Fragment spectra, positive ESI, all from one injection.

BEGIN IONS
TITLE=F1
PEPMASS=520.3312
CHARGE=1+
133.0838 100
87.0433 63 C4H7O2+
504.2986 60 C21H46NO12+ loss of CH4
503.3027 58 C22H47O12+ loss of NH3
73.0653 47 C4H9O+
459.2715 39
371.2264 35 C16H35O9+
89.0607 29
437.2016 28
404.0438 23
133.1593 21
505.3058 16
END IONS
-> Ion formula probably C22H50NO12+. Class: Organooxygen compounds. Estimated probability 0.87. Elutes at 4.4 min.

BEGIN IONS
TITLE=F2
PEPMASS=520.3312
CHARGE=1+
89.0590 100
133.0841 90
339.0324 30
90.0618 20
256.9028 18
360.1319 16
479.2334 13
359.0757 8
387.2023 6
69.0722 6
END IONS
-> Likely undecaethylene glycol, OCCOCCOCCOCCOCCOCCOCCOCCOCCOCCOCCO (C22H46O12, [M+NH4]+). Much of the strong signal is not assigned to this ion. Elutes at 4.4 min.

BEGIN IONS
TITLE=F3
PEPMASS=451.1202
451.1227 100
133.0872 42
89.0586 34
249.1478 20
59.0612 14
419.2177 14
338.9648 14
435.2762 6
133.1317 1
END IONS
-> Low-mass fragments fit 89.0586 C4H9O2+, 59.0612 C2H7N2+. Possible markers: 89.0586 (polyethylene glycol unit). Elutes at 4.4 min.

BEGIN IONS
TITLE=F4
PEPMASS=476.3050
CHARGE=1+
89.0590 100 C4H9O2+ from *CCOCCO
61.0285 86 C2H5O2+
174.9345 72
67.0544 54 C5H7+
313.1019 46
344.8205 37
397.1617 26
61.0487 4
END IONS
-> Likely decaethylene glycol, OCCOCCOCCOCCOCCOCCOCCOCCOCCOCCO (C20H42O11, [M+NH4]+). Estimated probability 0.75. Elutes at 4.5 min.
Chance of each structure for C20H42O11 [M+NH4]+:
decaethylene glycol, OCCOCCOCCOCCOCCOCCOCCOCCOCCOCCO (0.75)
none of these (0.25)

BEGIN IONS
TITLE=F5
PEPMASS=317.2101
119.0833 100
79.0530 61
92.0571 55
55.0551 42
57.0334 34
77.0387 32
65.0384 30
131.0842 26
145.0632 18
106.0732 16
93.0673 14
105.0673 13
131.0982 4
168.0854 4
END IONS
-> The ion is C20H29O3+. Elutes at 4.5 min.

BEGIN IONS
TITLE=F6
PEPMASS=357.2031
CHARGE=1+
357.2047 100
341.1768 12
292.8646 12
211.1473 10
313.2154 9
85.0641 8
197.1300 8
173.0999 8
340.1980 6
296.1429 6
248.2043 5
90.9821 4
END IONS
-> Ion formula probably C20H30NaO4+. A better scan would help confirm this. Elutes at 4.5 min.

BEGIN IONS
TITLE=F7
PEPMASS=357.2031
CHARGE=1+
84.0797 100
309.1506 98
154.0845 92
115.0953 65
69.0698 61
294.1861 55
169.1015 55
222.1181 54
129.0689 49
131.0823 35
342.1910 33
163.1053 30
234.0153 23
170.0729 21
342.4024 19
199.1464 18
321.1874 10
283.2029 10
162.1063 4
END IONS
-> Low-mass fragments fit 129.0689 C10H9+, 84.0797 C5H10N+, 69.0698 C5H9+. Possible markers: 84.0797 (lysine or pipecolate immonium). Elutes at 4.5 min.

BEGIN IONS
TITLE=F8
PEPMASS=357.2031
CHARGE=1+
105.0691 100 C8H9+
129.0704 84 C10H9+
157.0982 46
329.1837 45
193.0997 42
211.1094 37 C13H16NaO+
67.0548 37 C5H7+
118.0771 36 C9H10+•
172.0687 35
55.0177 33 C3H3O+
154.0738 23
169.0966 22
142.0694 17
159.0806 8 C11H11O+
327.1700 7
141.0688 6 C11H9+
108.0905 5
END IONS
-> Ion formula probably C20H30NaO4+. Estimated probability 0.55. Elutes at 4.5 min.

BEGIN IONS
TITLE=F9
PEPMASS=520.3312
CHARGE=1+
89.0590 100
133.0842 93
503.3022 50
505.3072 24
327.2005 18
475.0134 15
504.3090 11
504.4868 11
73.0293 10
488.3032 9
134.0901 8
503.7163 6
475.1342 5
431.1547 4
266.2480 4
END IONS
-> Ion formula probably C22H50NO12+. A better scan would help confirm this. Elutes at 4.5 min.

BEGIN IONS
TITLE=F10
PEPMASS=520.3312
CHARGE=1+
89.0591 100 C4H9O2+ from *CCOCCO
133.0849 14 C6H13O3+ from *CCOCCOCCO
297.1174 8
388.1733 8
113.0590 8 C6H9O2+
454.1951 4
END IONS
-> Likely undecaethylene glycol, OCCOCCOCCOCCOCCOCCOCCOCCOCCOCCOCCO (C22H46O12, [M+NH4]+). Estimated probability 0.83. Elutes at 4.5 min.
Chance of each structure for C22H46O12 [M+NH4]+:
undecaethylene glycol, OCCOCCOCCOCCOCCOCCOCCOCCOCCOCCOCCO (0.83)
none of these (0.17)

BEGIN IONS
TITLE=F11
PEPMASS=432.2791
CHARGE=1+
89.0590 100 C4H9O2+ from *CCOCCO
133.0855 35 C6H13O3+ from *CCOCCOCCO
203.1064 31 C13H15O2+
387.1473 22
178.1145 18
209.0939 15
415.2569 12
322.2465 11
327.3134 9
367.1590 5
END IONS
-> Likely Nonaethylene glycol, OCCOCCOCCOCCOCCOCCOCCOCCOCCO (C18H38O10, [M+NH4]+). Class: Organooxygen compounds. A better scan would help confirm this. Estimated probability 0.71. Elutes at 4.5 min.
Chance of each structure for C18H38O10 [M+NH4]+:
Nonaethylene glycol, OCCOCCOCCOCCOCCOCCOCCOCCOCCO (0.71)
none of these (0.29)

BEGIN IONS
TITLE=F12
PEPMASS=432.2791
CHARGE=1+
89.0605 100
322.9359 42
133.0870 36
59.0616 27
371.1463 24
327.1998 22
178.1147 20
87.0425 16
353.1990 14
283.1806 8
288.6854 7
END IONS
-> The ion is C18H42NO10+. A better scan would help confirm this. Elutes at 4.5 min.

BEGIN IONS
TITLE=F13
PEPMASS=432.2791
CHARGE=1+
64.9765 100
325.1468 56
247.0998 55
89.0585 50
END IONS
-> Ion formula probably C18H42NO10+. A better scan would help confirm this. Much of the strong signal is not assigned to this ion. Elutes at 4.5 min.

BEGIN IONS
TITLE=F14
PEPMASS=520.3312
133.0850 100 C6H13O3+ from *CCOCCOCCO
175.0967 33 C8H15O4+
503.3019 31
221.1366 20 C10H21O5+ from *CCOCCOCCOCCOCCO
87.0433 20 C4H7O2+
508.0764 19
95.0507 17
89.0588 12 C4H9O2+ from *CCOCCO
504.3069 11
520.3271 6 C22H50NO12+ (precursor)
505.3152 5
460.1055 5
183.2245 5
504.0589 4
175.1221 3
END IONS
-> Likely undecaethylene glycol, OCCOCCOCCOCCOCCOCCOCCOCCOCCOCCOCCO (C22H46O12, [M+NH4]+). Estimated probability 0.87. Elutes at 4.5 min.
Chance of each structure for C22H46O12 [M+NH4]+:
undecaethylene glycol, OCCOCCOCCOCCOCCOCCOCCOCCOCCOCCOCCO (0.87)
CCOC(O)COCCOCCOCCOCCOCCOCCOCCOCCOCCO (0.04)
none of these (0.09)

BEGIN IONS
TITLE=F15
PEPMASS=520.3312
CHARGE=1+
89.0593 100 C4H9O2+
459.1212 14
219.1344 14
END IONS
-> [M+NH4]+ of C22H46O12; best candidate, uncertain: undecaethylene glycol, OCCOCCOCCOCCOCCOCCOCCOCCOCCOCCOCCO. Estimated probability 0.65. Elutes at 4.5 min.
Chance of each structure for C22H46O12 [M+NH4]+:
undecaethylene glycol, OCCOCCOCCOCCOCCOCCOCCOCCOCCOCCOCCO (0.65)
none of these (0.35)

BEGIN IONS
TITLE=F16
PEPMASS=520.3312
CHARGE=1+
87.0441 100 C4H7O2+
89.0599 87 C4H9O2+ from *CCOCCO
73.0626 38
58.9600 12
190.9407 11
89.0913 3
END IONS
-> Likely undecaethylene glycol, OCCOCCOCCOCCOCCOCCOCCOCCOCCOCCOCCO (C22H46O12, [M+NH4]+). Class: Organooxygen compounds. Estimated probability 0.83. Elutes at 4.5 min.
Chance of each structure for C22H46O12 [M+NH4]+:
undecaethylene glycol, OCCOCCOCCOCCOCCOCCOCCOCCOCCOCCOCCO (0.83)
none of these (0.17)

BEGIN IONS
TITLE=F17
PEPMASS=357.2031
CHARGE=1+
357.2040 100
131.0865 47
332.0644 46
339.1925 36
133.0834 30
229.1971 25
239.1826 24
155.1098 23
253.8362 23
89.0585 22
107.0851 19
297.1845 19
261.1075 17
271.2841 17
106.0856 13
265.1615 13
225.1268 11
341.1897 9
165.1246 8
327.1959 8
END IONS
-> Ion formula probably C20H30NaO4+. A better scan would help confirm this. Elutes at 4.5 min.

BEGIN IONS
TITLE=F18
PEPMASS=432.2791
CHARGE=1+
133.0853 100 C6H13O3+
89.0593 32 C4H9O2+
176.0989 26
372.2251 22
177.1051 7
415.2560 6
END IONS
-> Likely Nonaethylene glycol, OCCOCCOCCOCCOCCOCCOCCOCCOCCO or a close isomer (C18H38O10, [M+NH4]+). Class: Organooxygen compounds. Estimated probability 0.86. Elutes at 4.5 min.
Chance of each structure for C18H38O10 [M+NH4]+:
Nonaethylene glycol, OCCOCCOCCOCCOCCOCCOCCOCCOCCO (0.37)
none of these (0.63)

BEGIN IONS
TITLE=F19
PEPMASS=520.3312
89.0590 100 C4H9O2+ from *CCOCCO
133.0850 45 C6H13O3+ from *CCOCCOCCO
504.3055 26
503.3073 13 C22H47O12+ loss of NH3
459.2860 13
486.2960 11
177.1103 7
481.1448 5
310.1914 5
401.2153 5
381.2966 4
505.2286 4
END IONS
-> Likely undecaethylene glycol, OCCOCCOCCOCCOCCOCCOCCOCCOCCOCCOCCO (C22H46O12, [M+NH4]+). A better scan would help confirm this. Estimated probability 0.81. Elutes at 4.5 min.
Chance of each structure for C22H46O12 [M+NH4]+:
undecaethylene glycol, OCCOCCOCCOCCOCCOCCOCCOCCOCCOCCOCCO (0.81)
CCOC(O)COCCOCCOCCOCCOCCOCCOCCOCCOCCO (0.03)
none of these (0.16)

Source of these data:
Species: Tolypocladium inflatum
Mass spectrometer: 6545 Q-TOF LC/MS
Preparation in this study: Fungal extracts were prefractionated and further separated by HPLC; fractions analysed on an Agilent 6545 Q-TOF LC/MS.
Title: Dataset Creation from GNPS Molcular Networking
